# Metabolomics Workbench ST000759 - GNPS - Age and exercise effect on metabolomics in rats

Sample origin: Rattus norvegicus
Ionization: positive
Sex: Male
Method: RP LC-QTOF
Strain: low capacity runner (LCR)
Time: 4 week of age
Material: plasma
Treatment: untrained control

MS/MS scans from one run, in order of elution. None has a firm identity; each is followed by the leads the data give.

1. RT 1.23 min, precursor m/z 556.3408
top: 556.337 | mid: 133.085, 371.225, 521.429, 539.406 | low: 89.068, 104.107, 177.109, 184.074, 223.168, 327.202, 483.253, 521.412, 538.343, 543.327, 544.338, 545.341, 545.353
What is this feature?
Small ions: 104.107 C5H14NO+. Formula: undetermined. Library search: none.

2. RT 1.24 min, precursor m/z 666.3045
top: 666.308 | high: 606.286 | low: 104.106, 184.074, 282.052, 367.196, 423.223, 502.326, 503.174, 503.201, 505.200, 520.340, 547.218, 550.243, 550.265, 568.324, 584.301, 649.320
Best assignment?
Precursor loses C2H4O2 to 606.286. Small ions: 104.106 C5H14NO+. Formula: undetermined. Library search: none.

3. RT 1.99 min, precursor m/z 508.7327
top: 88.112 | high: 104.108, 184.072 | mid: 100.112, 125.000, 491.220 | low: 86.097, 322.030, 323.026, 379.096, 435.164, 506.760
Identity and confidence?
Small ions: 104.108 C5H14NO+, 100.112 C6H14N+, 88.112 C5H14N+, 86.097 C5H12N+. Often a marker: 104.108 (choline); isomers are possible. Formula: undetermined. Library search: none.

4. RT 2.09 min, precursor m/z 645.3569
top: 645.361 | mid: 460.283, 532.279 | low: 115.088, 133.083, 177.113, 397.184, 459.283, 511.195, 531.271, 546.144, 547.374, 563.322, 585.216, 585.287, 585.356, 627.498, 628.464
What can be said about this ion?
Formula: undetermined. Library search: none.

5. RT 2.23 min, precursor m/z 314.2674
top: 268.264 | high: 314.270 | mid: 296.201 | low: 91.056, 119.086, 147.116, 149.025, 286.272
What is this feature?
Ion C18H36NO3+, likely [M+H]+ of C18H35NO3; structure open.
Assigned peaks: 314.270 = C18H36NO3+ precursor; 268.264 = C17H34NO+ loss of CH2O2; 119.086 = C9H11+

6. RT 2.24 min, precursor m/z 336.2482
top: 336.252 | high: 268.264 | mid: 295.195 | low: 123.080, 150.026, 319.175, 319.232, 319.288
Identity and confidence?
Best ion formula, uncertain: C18H35NNaO3+. This ion alone may not settle the call.
Assigned peaks: 336.252 = C18H35NNaO3+ precursor; 268.264 = C17H34NO+ loss of CHNaO2; 123.080 = C8H11O+

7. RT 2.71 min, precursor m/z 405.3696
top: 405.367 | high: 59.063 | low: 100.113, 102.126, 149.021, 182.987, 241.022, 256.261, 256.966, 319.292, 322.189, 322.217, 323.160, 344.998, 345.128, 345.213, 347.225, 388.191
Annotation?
Best ion formula, uncertain: C22H49N2O4+. This ion alone may not settle the call.

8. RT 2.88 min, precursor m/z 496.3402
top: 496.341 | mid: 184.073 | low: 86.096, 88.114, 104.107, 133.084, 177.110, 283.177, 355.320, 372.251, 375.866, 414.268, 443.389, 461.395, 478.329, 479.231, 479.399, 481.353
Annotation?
Ion formula C24H51NO7P+; adduct and structure open. A better scan would help confirm this.
Assigned peaks: 496.341 = C24H51NO7P+ precursor; 478.329 = C24H49NO6P+ loss of H2O; 372.251 = C16H39NO6P+; 355.320 = C22H43O3+; 184.073 = C5H15NO4P+; 104.107 = C5H14NO+; 86.096 = C5H12N+

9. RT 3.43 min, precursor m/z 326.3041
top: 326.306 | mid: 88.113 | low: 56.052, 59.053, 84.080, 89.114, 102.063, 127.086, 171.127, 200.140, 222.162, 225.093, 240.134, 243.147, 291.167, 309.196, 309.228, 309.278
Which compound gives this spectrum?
Ion formula C20H40NO2+; adduct and structure open.

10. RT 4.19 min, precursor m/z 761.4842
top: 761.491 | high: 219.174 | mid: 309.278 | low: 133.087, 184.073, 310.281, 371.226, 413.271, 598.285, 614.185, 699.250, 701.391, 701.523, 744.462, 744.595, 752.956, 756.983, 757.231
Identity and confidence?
Precursor loses NH3 to 744.462. Small ions: 133.087 C6H13O3+. Formula: undetermined. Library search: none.

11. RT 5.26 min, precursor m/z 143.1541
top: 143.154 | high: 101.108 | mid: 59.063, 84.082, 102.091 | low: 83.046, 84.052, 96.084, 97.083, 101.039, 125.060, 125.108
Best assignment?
Ion C8H19N2+, likely [M+H]+ of C8H18N2; structure open.

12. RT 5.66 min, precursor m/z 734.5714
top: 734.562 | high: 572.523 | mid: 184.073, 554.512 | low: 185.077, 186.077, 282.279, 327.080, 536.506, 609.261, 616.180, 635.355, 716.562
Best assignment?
Precursor loses C6H10O5 to 572.523, C6H12O6 to 554.512. Formula candidates: C40H81NO8P+ (73% of fragment height); C47H76NO5+ (70% of fragment height). Top candidate: [M+H]+ of C40H80NO8P. Assuming C40H81NO8P+: assigned ions: 716.562 C40H79NO7P+, 572.523 C34H70NO5+, 554.512 C34H68NO4+, 536.506 C34H66NO3+, 282.279 C18H36NO+, 184.073 C5H15NO4P+. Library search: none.

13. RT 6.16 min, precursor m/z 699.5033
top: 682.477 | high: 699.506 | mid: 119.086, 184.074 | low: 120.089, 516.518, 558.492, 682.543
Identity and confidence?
Precursor loses NH3 to 682.477. Small ions: 119.086 C9H11+. Formula: undetermined. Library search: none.

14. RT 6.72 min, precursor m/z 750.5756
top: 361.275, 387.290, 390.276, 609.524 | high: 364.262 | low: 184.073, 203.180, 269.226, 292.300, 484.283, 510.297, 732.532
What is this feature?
Formula candidates: C44H81NO6P+ (96% of fragment height). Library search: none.

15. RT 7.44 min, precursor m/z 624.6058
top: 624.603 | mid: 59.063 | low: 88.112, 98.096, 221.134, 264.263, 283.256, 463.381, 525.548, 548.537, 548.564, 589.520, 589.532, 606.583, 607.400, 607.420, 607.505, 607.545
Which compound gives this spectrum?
Small ions: 98.096 C6H12N+, 88.112 C5H14N+. Formula: undetermined. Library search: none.

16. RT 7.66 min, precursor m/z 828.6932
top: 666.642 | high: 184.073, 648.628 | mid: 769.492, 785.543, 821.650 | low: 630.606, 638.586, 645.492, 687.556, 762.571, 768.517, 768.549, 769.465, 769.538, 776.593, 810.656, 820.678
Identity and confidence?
Precursor loses C6H10O5 to 666.642, C6H12O6 to 648.628. Formula: undetermined. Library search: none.

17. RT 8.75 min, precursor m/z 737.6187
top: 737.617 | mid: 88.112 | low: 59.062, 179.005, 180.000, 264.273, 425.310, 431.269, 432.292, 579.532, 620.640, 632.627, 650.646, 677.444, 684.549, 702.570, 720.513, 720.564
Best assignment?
Best ion formula, uncertain: C47H81N2O4+. This ion alone may not settle the call.

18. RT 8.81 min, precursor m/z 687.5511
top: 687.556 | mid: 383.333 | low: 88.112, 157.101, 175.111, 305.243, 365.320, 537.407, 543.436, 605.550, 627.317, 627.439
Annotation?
Ion formula C41H76NaO6+; adduct and structure open. This ion alone may not settle the call.

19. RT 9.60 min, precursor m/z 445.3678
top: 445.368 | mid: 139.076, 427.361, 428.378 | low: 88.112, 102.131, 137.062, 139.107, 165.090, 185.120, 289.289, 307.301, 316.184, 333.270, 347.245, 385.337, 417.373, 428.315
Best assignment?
Best ion formula, uncertain: C29H49O3+. A better scan would help confirm this.

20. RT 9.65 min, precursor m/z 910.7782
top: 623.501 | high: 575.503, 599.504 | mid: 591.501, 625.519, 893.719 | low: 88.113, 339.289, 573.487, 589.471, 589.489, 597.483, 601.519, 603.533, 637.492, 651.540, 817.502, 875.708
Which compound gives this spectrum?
Ion C58H104NO6+, likely [M+NH4]+ of C58H100O6; structure open. A better scan would help confirm this.
Assigned peaks: 651.540 = C43H71O4+; 625.519 = C41H69O4+; 623.501 = C41H67O4+; 603.533 = C39H71O4+; 601.519 = C39H69O4+; 599.504 = C39H67O4+; 591.501 = C37H67O5+; 575.503 = C37H67O4+; 339.289 = C21H39O3+

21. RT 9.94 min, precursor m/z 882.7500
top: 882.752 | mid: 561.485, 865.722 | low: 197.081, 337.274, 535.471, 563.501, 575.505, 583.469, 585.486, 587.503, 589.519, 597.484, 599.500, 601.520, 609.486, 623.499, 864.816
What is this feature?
Ion formula C56H100NO6+; adduct and structure open.

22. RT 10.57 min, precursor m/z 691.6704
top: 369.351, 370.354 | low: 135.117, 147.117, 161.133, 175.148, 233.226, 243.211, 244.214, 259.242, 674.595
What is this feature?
Small ions: 161.133 C12H17+, 147.117 C11H15+. Formula candidates: C44H87N2O3+ (95% of fragment height). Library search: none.

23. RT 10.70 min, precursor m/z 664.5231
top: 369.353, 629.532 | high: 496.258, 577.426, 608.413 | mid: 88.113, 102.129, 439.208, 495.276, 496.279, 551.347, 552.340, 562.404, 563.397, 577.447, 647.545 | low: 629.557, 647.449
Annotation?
Small ions: 102.129 C6H16N+, 88.113 C5H14N+. Formula: undetermined. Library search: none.

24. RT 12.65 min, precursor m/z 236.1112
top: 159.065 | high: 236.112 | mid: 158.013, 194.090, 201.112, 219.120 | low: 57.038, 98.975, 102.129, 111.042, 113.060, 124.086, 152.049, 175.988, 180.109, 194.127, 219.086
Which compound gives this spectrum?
Formula candidates: C9H18NO6+ (37% of fragment height). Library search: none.

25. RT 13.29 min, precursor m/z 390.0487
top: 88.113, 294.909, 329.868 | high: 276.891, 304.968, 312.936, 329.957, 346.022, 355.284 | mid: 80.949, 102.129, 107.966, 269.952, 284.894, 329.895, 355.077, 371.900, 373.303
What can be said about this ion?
Small ions: 102.129 C6H16N+, 88.113 C5H14N+. Formula: undetermined. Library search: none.
